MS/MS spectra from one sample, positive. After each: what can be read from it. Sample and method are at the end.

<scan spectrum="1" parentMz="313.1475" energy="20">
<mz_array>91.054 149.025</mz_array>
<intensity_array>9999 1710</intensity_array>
<label>"C7H7+" "C8H5O3+ (loss of C11H16O)"</label>
</scan>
Likely Benzyl butyl phthalate, CCCCOC(=O)c1ccccc1C(=O)OCc1ccccc1 or a close isomer (C19H20O4, [M+H]+). Class: Benzene and substituted derivatives. A better scan would help confirm this. Estimated probability 0.80. Retention 33 s.
Structure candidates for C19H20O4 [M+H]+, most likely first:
- 0.80 Benzyl butyl phthalate, CCCCOC(=O)c1ccccc1C(=O)OCc1ccccc1
- 0.20 not listed

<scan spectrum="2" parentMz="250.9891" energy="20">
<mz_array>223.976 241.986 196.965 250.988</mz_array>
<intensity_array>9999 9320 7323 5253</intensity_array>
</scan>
Reads as inorganic or metal-containing ion. Estimated probability 0.80. Retention 48 s.

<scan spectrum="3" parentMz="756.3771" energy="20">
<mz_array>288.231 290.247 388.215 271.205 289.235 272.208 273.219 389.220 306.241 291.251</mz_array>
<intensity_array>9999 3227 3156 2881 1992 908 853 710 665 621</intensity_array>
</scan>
Candidate ion formulas, none certain: C41H58NO10S+, score 0.14. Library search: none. Retention 83 s.

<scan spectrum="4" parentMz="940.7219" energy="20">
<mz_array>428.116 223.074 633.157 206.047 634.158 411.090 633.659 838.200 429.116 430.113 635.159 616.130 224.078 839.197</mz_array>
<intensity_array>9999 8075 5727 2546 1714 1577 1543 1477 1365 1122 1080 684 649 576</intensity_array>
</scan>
Reads as multiply charged ion. Another ion of the same compound would help confirm this. Estimated probability 0.90. Retention 102 s.

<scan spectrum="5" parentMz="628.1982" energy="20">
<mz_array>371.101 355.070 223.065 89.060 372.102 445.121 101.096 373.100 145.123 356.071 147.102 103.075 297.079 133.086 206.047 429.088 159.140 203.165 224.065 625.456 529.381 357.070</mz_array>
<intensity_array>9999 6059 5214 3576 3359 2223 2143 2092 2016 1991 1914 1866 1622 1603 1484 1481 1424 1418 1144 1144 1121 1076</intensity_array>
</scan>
Reads as siloxane background ion. A better scan would help confirm this. Estimated probability 0.93. Retention 109 s.

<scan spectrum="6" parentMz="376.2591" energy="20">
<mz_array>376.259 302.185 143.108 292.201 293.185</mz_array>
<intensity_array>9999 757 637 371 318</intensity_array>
<label>"precursor" "C17H24N3O2+ (loss of C4H10O)" "C8H15O2+" "C16H26N3O2+ (loss of C5H8O)" "C16H25N2O3+ (loss of C5H9N)"</label>
</scan>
C21H34N3O3+; most likely C21H33N3O3 as [M+H]+. No structure assigned. Estimated probability 0.74. Retention 112 s.
Structure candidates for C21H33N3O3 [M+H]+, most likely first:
- 0.43 CC(C)(C)C(=O)Nc1cc(NC(=O)C(C)(C)C)cc(NC(=O)C(C)(C)C)c1
- 0.05 N-tert-butyl-3,5-bis(3-methylbutanoylamino)benzamide, CC(C)CC(=O)Nc1cc(NC(=O)CC(C)C)cc(C(=O)NC(C)(C)C)c1
- 0.52 not listed

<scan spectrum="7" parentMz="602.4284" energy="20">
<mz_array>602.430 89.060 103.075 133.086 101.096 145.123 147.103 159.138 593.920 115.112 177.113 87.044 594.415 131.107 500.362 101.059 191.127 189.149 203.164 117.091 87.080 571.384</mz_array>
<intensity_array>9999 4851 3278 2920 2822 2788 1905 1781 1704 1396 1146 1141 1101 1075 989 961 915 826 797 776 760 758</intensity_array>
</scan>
Reads as multiply charged ion. Another ion of the same compound would help confirm this. Estimated probability 0.90. Retention 113 s.

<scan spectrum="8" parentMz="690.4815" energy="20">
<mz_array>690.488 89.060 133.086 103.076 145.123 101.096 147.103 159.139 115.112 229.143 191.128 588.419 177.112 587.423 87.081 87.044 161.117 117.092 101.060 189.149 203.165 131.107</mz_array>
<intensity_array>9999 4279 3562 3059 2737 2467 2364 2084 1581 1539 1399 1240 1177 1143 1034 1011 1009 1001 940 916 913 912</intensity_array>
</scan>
Reads as multiply charged ion. Another ion of the same compound would help confirm this. Estimated probability 0.90. The spectrum may be mixed. Retention 117 s.

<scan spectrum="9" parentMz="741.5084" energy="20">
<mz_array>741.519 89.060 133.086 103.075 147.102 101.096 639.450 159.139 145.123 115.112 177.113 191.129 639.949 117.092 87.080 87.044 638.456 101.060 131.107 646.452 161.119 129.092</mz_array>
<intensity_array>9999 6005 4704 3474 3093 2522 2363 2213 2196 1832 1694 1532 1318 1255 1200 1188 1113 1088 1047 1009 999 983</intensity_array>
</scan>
By mass alone: 89.060 C4H9O2+, 87.044 C4H7O2+. Often a marker: 89.060 (polyethylene glycol unit); isomers are possible. Candidate ion formulas, none certain: C41H74O9P+, score 0.20. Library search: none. The spectrum may be mixed. Retention 120 s.

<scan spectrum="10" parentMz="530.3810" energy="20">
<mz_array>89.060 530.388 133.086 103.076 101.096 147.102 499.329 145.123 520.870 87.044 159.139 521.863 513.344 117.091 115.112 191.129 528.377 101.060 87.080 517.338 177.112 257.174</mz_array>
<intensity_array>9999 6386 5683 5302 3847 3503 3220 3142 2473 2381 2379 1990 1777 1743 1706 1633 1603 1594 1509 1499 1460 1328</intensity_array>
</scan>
Reads as multiply charged ion. Another ion of the same compound would help confirm this. Estimated probability 0.90. The spectrum may be mixed. Retention 121 s.

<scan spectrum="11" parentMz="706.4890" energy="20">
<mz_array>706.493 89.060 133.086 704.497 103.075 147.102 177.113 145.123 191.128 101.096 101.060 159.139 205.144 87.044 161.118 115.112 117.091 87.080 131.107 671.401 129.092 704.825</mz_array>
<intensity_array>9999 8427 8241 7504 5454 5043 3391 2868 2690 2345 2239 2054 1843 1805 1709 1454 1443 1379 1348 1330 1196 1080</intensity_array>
<label>"precursor" "C4H9O2+" "C6H13O3+" "" "C5H11O2+" "C7H15O3+" "C8H17O4+" "C8H17O2+" "C9H19O4+" "C6H13O+" "C5H9O2+" "C9H19O2+" "C10H21O4+" "C4H7O2+" "C8H17O3+" "C7H15O+" "C6H13O2+" "C5H11O+" "C7H15O2+" "" "C7H13O2+" ""</label>
</scan>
Best ion formula, uncertain: C33H72NO14+. Estimated probability 0.69. The spectrum may be mixed. Retention 127 s.

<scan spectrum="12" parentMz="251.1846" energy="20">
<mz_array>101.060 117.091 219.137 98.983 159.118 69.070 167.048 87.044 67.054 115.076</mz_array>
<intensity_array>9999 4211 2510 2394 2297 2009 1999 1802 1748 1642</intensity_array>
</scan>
By mass alone: 69.070 C5H9+. Candidate ion formulas, none certain: C12H27O5+, score 0.24. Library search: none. Retention 128 s.

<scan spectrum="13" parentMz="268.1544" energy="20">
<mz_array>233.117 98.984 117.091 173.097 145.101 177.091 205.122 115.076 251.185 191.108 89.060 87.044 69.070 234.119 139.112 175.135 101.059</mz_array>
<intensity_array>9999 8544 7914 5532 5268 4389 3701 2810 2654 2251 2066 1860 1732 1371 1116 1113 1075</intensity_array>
<label>"C14H17O3+ (loss of H2O + NH3)" "" "C6H13O2+ (loss of C8H9NO2)" "C12H13O+ (loss of C2H9NO3)" "C11H13+ (loss of C3H9NO4)" "C11H13O2+ (loss of C3H9NO2)" "C13H17O2+ (loss of CH5NO2)" "C6H11O2+ (loss of C8H11NO2)" "" "C12H15O2+ (loss of C2H7NO2)" "" "C4H7O2+ (loss of C10H15NO2)" "C5H9+ (loss of C9H13NO4)" "" "C9H15O+ (loss of C5H7NO3)" "C9H19O3+ (loss of C5H3NO)" "C5H9O2+ (loss of C9H13NO2)"</label>
</scan>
Best ion formula, uncertain: C14H22NO4+. Estimated probability 0.56. Retention 129 s.

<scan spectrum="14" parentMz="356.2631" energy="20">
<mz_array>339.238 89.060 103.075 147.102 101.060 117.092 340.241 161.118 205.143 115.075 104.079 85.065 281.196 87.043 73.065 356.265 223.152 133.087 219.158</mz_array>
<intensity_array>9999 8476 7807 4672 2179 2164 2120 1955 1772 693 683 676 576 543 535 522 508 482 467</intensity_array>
<label>"C16H35O7+ (loss of NH3)" "C4H9O2+" "C5H11O2+" "C7H15O3+" "C5H9O2+" "C6H13O2+" "" "C8H17O3+ (loss of C8H21NO4)" "" "C6H11O2+" "" "C5H9O+" "C13H29O6+ (loss of C3H9NO)" "C4H7O2+" "C4H9O+" "precursor" "C10H23O5+ (loss of C6H15NO2)" "C6H13O3+" ""</label>
</scan>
C16H38NO7+; most likely C16H34O7 as [M+NH4]+. No structure assigned. Class: Organooxygen compounds. A better scan would help confirm this. Estimated probability 0.91. Retention 130 s.
Structure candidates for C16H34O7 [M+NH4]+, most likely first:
- 0.07 OCCCOCCCOCCCOCCCOCCOCCO (in silico)
- 0.04 CC(O)COC(C)COC(C)COC(C)COCCOCCO
- 0.89 not listed

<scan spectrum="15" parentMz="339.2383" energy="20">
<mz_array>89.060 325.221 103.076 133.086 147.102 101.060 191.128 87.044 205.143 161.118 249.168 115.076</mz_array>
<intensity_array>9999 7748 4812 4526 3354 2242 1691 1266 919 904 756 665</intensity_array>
<label>"C4H9O2+" "C15H33O7+ (loss of CH2)" "C5H11O2+" "C6H13O3+" "C7H15O3+ (loss of C9H20O4)" "C5H9O2+" "C9H19O4+ (loss of C7H16O3)" "C4H7O2+" "C10H21O4+ (loss of C6H14O3)" "C8H17O3+ (loss of C8H18O4)" "C12H25O5+ (loss of C4H10O2)" "C6H11O2+"</label>
</scan>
C16H35O7+; most likely C16H34O7 as [M+H]+. No structure assigned. Class: Organooxygen compounds. Another ion of the same compound would help confirm this. Estimated probability 0.87. Retention 132 s.

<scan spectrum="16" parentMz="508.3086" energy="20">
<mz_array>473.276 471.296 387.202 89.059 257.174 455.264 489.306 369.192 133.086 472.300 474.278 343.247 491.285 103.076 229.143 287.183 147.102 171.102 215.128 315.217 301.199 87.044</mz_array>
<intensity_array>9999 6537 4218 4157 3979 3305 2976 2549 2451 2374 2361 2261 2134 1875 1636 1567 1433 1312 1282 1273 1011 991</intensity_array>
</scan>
Mass differences fit H2O + NH3 to 473.276. By mass alone: 89.059 C4H9O2+, 87.044 C4H7O2+. Often a marker: 89.059 (polyethylene glycol unit); isomers are possible. No formula scored well. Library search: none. The spectrum may be mixed. Retention 133 s.

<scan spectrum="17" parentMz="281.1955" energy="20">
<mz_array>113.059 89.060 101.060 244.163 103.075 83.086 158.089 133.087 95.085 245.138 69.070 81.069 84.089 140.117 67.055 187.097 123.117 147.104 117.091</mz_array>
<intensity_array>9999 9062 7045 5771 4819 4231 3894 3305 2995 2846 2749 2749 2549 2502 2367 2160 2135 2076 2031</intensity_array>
<label>"C6H9O2+ (loss of C7H20O4)" "C4H9O2+ (loss of C9H20O4)" "C5H9O2+ (loss of C8H20O4)" "" "C5H11O2+ (loss of C8H18O4)" "C6H11+ (loss of C7H18O6)" "" "C6H13O3+ (loss of C7H16O3)" "C7H11+ (loss of C6H18O6)" "" "C5H9+" "C6H9+" "" "" "C5H7+" "" "C9H15+ (loss of C4H14O6)" "C7H15O3+ (loss of C6H14O3)" "C6H13O2+ (loss of C7H16O4)"</label>
</scan>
C13H29O6+; most likely C13H28O6 as [M+H]+. No structure assigned. Class: Organooxygen compounds. Another ion of the same compound would help confirm this. Estimated probability 0.87. Retention 137 s.

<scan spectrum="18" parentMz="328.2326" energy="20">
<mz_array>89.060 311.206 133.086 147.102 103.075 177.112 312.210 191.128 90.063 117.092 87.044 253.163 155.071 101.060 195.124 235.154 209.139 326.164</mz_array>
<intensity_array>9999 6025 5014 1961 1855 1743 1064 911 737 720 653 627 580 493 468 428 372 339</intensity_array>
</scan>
Mass differences fit NH3 to 311.206. By mass alone: 89.060 C4H9O2+, 87.044 C4H7O2+. Often a marker: 89.060 (polyethylene glycol unit); isomers are possible. No formula scored well. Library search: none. Retention 141 s.

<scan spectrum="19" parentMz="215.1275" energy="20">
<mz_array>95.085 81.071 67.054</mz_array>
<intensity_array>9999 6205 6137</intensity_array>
<label>"C7H11+ (loss of C4H8O4)" "C6H9+ (loss of C5H10O4)" "C5H7+ (loss of C6H12O4)"</label>
</scan>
C11H19O4+; most likely C11H18O4 as [M+H]+. No structure assigned. A better scan would help confirm this. Estimated probability 0.89. Retention 141 s.

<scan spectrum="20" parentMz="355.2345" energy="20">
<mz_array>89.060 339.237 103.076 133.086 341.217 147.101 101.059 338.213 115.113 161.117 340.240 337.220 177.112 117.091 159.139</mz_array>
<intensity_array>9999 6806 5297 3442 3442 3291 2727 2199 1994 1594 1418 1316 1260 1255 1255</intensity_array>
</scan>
Candidate ion formulas, none certain: C16H35O8+, score 0.52; C17H31N4O4+, score 0.40. If right, neutral C16H34O8, [M+H]+. Assuming C16H35O8+: fragment formulas: 341.217 C15H33O8+, 337.220 C16H33O7+, 177.112 C8H17O4+, 161.117 C8H17O3+, 159.139 C9H19O2+, 147.101 C7H15O3+, 133.086 C6H13O3+, 117.091 C6H13O2+, 115.113 C7H15O+, 103.076 C5H11O2+, 101.059 C5H9O2+, 89.060 C4H9O2+. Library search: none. Retention 145 s.

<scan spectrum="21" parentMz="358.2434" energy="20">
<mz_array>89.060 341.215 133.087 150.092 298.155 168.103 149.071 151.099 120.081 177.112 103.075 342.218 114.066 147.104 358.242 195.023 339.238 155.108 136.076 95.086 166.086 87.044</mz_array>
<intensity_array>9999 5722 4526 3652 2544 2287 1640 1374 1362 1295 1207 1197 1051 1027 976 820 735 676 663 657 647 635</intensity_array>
<label>"C4H9O2+" "C15H33O8+ (loss of NH3)" "C6H13O3+" "C9H12NO+" "" "C9H14NO2+ (loss of C6H22O6)" "" "" "" "C8H17O4+ (loss of C7H19NO4)" "C5H11O2+" "" "" "C7H15O3+" "precursor" "" "" "C9H15O2+" "" "C7H11+" "C9H12NO2+ (loss of C6H24O6)" "C4H7O2+"</label>
</scan>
The ion is C15H36NO8+. Class: Organooxygen compounds. A better scan would help confirm this. Estimated probability 0.97. Retention 150 s.

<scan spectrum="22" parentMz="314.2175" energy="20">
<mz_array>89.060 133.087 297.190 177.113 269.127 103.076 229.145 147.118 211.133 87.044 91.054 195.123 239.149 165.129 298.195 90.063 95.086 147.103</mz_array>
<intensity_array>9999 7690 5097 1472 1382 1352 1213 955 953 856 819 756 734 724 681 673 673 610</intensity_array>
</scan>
Mass differences fit NH3 to 297.190. By mass alone: 89.060 C4H9O2+, 87.044 C4H7O2+. Often a marker: 89.060 (polyethylene glycol unit); isomers are possible. No formula scored well. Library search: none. Retention 150 s.

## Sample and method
Organism: Homo sapiens
Acquired on: Bruker Impact II QqTOF
Preparation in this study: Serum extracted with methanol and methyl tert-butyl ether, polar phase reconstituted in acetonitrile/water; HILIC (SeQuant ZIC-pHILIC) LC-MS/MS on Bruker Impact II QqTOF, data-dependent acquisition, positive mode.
Material: serum
Method: HILIC; SeQuant ZIC-pHILIC Column; Bruker Impact II QqTOF
Clinical group: compensated NAFLD-related cirrhosis
Run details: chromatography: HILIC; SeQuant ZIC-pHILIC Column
Data set: Cirrhosis-related metabolomics study
